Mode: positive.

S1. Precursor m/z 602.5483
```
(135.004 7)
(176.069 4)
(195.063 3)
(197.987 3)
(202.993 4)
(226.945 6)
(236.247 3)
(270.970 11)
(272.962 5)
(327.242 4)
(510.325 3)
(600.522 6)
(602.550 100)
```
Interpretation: Tentative composition C37H73NNaO3+. Another ion of the same compound would help confirm this. Retention 10.2 min.

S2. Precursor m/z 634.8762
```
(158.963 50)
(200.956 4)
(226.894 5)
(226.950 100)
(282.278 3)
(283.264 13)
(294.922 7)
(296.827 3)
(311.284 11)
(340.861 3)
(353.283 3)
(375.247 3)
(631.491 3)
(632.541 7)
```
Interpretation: Likely inorganic or metal-containing ion. Confidence 0.80. Retention 10.3 min.

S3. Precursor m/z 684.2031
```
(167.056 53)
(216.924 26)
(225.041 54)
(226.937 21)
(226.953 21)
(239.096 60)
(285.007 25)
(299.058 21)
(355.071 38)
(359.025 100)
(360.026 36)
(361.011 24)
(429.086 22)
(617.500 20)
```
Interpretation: Likely siloxane background ion. This scan alone may not settle the call. Confidence 0.83. Retention 10.4 min.

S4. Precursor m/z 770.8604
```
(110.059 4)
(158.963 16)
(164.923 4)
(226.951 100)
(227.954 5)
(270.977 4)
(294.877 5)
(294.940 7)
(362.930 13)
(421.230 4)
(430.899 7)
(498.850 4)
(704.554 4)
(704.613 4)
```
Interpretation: Likely salt cluster ion: C11H7O18F6Na10+. Confidence 0.90. Retention 10.4 min.

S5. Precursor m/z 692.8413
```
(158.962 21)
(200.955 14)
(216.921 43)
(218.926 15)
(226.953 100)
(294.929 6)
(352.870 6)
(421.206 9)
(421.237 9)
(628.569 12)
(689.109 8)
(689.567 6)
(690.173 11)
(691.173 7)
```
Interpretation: Likely inorganic or metal-containing ion. Confidence 0.80. Retention 10.4 min.

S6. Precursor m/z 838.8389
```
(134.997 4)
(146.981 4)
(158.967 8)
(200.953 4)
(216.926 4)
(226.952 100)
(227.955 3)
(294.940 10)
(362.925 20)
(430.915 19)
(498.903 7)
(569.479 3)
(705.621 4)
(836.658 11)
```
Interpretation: Likely salt cluster ion: C12H8O20F6Na11+. Confidence 0.89. Retention 10.4 min.

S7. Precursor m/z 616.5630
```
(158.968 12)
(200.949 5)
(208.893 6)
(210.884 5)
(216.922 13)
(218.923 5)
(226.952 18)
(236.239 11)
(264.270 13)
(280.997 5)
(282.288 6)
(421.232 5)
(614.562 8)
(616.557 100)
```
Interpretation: Tentative composition C40H74NO3+. This scan alone may not settle the call. Retention 10.5 min.

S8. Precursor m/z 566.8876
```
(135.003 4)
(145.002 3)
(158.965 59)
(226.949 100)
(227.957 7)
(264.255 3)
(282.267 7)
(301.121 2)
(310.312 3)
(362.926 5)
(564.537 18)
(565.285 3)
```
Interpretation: Likely inorganic or metal-containing ion. Confidence 0.80. Retention 10.6 min.

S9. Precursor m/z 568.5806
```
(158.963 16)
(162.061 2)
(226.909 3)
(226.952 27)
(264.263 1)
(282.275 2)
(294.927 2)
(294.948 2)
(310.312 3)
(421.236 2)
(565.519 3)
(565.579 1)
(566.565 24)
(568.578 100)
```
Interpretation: Likely inorganic or metal-containing ion. Confidence 0.80. Retention 10.6 min.

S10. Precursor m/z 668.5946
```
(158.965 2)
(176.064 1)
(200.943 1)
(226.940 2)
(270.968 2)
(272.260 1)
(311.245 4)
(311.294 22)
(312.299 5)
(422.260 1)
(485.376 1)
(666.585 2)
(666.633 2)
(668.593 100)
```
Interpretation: A weak lead: Cer 44:6;O2, C44H77NO3, [M+H]+. This scan alone may not settle the call. Confidence 0.68. Retention 10.7 min.
Annotated peaks: 272.260 = C16H34NO2+; 311.294 = C20H39O2+; 668.593 = C44H78NO3+ precursor

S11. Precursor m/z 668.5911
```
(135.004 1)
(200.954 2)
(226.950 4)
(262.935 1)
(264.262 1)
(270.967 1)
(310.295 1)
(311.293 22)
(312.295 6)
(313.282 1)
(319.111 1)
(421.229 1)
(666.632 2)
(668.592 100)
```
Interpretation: Tentative composition C44H78NO3+. This scan alone may not settle the call. Confidence 0.71. Retention 10.7 min.
Annotated peaks: 311.293 = C20H39O2+; 668.592 = C44H78NO3+ precursor

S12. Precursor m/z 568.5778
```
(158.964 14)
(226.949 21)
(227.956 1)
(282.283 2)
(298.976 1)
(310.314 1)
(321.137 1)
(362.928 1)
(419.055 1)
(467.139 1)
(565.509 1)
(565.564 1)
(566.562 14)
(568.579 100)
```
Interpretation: Likely inorganic or metal-containing ion. This scan alone may not settle the call. Confidence 0.78. Retention 10.7 min.

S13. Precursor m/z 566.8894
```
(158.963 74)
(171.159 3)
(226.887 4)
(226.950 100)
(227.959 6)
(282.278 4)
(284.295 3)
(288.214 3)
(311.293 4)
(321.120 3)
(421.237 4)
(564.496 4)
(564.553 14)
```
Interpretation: Likely inorganic or metal-containing ion. Confidence 0.80. Retention 10.8 min.

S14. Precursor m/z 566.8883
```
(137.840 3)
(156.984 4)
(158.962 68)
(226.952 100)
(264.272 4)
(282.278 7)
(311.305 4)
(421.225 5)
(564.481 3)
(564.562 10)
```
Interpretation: Likely inorganic or metal-containing ion. Confidence 0.80. Retention 10.8 min.

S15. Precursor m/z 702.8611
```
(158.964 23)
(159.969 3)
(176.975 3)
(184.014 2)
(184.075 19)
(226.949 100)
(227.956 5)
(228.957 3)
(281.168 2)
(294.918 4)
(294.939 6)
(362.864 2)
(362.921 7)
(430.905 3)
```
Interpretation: Likely salt cluster ion: C7H14O21P2Na9+. Confidence 0.82. Retention 10.9 min.

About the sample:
Source given for the study: animalia
Instrument: maXis
Preparation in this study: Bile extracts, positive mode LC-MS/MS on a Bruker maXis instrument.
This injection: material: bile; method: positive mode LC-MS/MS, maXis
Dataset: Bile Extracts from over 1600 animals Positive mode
Keywords: Bile Acids, Animals, Bile Salts
Repository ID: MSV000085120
